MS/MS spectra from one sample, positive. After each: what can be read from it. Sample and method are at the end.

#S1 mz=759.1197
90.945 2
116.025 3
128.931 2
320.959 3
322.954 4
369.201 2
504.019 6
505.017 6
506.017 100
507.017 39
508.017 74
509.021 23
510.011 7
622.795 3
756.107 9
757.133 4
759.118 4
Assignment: Candidate ion formulas, none certain: C37H27O18+ (score 0.45, explains 79%). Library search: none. tR 6.2 min.

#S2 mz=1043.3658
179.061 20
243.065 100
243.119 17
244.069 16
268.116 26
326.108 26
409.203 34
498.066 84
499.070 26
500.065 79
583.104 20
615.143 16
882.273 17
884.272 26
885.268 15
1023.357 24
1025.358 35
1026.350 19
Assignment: Losses from the precursor: H2O to 1025.358, HF to 1023.357. No formula scored well. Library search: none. tR 1.5 min.

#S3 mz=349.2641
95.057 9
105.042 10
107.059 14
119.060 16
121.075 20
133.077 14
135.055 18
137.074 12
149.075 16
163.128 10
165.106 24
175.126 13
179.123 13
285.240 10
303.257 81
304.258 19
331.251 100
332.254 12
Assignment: Losses from the precursor: H2O to 331.251, CH2O2 to 303.257. Candidate ion formulas, none certain: C16H37N4O2S+ (score 0.42, explains 83%). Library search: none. tR 4.7 min.

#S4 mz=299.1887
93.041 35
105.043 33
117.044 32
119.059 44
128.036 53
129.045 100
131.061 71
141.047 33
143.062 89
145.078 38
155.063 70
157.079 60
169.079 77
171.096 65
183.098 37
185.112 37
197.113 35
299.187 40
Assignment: No formula scored well. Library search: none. tR 4.4 min.

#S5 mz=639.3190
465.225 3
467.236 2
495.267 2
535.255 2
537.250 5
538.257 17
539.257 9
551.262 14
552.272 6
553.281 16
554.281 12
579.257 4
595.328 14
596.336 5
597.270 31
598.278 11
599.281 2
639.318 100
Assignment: Losses from the precursor: C3H6 to 597.270, CO2 to 595.328. No formula scored well. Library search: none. tR 5.8 min.

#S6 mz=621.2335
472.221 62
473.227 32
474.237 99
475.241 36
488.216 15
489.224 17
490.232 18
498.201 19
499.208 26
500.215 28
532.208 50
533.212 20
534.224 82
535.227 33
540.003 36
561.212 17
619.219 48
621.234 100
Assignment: Losses from the precursor: C2H4O2 to 561.212. Candidate ion formulas, none certain: C29H37N2O13+ (score 0.10, explains 91%). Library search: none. tR 6.7 min.

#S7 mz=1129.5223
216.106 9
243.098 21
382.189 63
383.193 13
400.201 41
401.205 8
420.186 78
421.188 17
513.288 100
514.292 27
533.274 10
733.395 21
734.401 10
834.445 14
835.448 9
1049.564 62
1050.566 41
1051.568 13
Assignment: Tentative composition C53H77N8O17S+. Confidence 0.51. tR 3.0 min.
Annotated peaks: m/z 1049.564 C53H77N8O14+ loss of SO3

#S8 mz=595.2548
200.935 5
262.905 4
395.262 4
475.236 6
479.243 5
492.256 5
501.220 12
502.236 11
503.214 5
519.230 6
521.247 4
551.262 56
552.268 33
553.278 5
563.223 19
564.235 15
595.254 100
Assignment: Losses from the precursor: CH4O to 563.223, CO2 to 551.262. No formula scored well. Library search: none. tR 6.4 min.

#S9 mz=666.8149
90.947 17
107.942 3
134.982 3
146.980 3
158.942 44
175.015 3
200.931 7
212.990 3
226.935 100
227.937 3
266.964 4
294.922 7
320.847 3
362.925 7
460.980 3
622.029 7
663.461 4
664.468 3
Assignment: Reads as inorganic or metal-containing ion. Confidence 0.80. tR 10.0 min.

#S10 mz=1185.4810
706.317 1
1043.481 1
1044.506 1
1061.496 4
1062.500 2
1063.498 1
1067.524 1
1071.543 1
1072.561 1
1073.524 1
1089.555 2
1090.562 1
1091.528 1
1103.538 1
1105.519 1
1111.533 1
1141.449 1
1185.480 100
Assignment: No formula scored well. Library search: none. tR 3.1 min.

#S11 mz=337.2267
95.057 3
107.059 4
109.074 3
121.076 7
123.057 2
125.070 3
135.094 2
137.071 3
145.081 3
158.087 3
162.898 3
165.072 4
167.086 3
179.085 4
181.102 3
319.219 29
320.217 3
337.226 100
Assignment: Candidate ion formulas, none certain: C22H29N2O+ (score 0.73, explains 53%). If right, neutral C22H28N2O, [M+H]+. If C22H29N2O+: peaks explained: 319.219 C22H27N2+, 181.102 C14H13+, 179.085 C14H11+, 167.086 C13H11+, 137.071 C7H9N2O+, 125.070 C6H9N2O+, 123.057 C6H7N2O+, 121.076 C7H9N2+, 107.059 C6H7N2+. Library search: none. tR 4.6 min.

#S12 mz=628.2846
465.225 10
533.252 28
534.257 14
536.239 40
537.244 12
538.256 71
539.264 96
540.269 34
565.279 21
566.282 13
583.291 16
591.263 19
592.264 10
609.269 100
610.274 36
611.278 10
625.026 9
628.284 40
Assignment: Losses from the precursor: 2 H2O to 592.264. Candidate ion formulas, none certain: C30H47NO11P+ (score 0.30, explains 97%). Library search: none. tR 5.2 min.

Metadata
Species: Cyanobacteria
Instrument: maXis
Study design: Cyanobacteria crude extracts and solid-phase extraction (SPE) fractions were analysed by LC-MS/MS for molecular networking. The runs include extracts, fractions, pooled QC and methanol blanks, with no designed comparison between conditions.
Run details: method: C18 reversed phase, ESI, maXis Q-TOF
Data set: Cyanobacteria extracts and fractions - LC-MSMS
Tags: Cyanobacteria
